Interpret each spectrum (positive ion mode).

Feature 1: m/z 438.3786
over 40%: 309.279 [C20H37O2+]
10 to 40%: 133.084, 239.150 [C10H23O6+], 195.121, 187.142, 89.059, 177.118
up to 10%: 133.157, 132.102, 323.284, 142.940, 145.108, 201.166, 216.113, 241.166, 151.093, 336.294, 97.064 [C6H9O+], 134.114, 109.068, 95.077, 133.942, 264.228, 339.291 [C21H39O3+ loss of C2H13NO3], 409.031, 99.113, 119.086 [C9H11+], 286.217
Assignment: Ion formula probably C23H52NO6+. This scan alone may not settle the call. (p = 0.72). Eluted at 403 s.
Candidates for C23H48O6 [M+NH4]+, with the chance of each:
  2-[2-[2-[2-(2-tridecoxyethoxy)ethoxy]ethoxy]ethoxy]ethanol, CCCCCCCCCCCCCOCCOCCOCCOCCOCCO (0.25)
  none of these (0.75)

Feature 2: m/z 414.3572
over 40%: 297.279 [C19H37O2+]
10 to 40%: 295.263 [C19H35O2+], 298.282, 309.279 [C20H37O2+], 281.248 [C18H33O2+], 132.102 [C6H14NO2+]
up to 10%: 310.285, 296.266, 109.104, 414.361 [C24H48NO4+ (precursor)], 95.086, 243.056, 150.114, 282.249, 88.075, 81.071, 135.117, 182.125, 163.149, 83.088, 97.101, 139.112, 175.149, 270.198, 138.127, 199.166, 299.118, 397.184
Assignment: Ion formula probably C24H48NO4+. This scan alone may not settle the call. (p = 0.79). Eluted at 379 s.

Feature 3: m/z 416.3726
over 40%: 297.279 [C19H37O2+]
10 to 40%: 283.262 [C18H35O2+], 298.282, 416.372 [C24H50NO4+ (precursor)]
up to 10%: 284.266, 295.263, 132.102 [C6H14NO2+], 296.270, 309.277, 97.100, 95.086, 281.247, 114.091, 299.283, 123.115, 97.064, 101.058, 310.281, 121.105, 91.049, 285.268, 414.354, 144.084, 283.299, 296.857, 107.087, 219.109, 137.097
Assignment: Ion formula probably C24H50NO4+. This scan alone may not settle the call. (p = 0.81). Eluted at 384 s.

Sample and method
Organism or sample type: Homo sapiens
Instrument: maXis
Clinical group: transplant recipients, chronic illness
Extract: methanol 100%
Time: clinic visit
Side: Left
Treatment: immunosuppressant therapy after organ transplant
Material: hand skin swab
Method: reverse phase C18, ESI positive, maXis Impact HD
Study: ImmunosuppressantStudy Skin mzXML PUBLIC
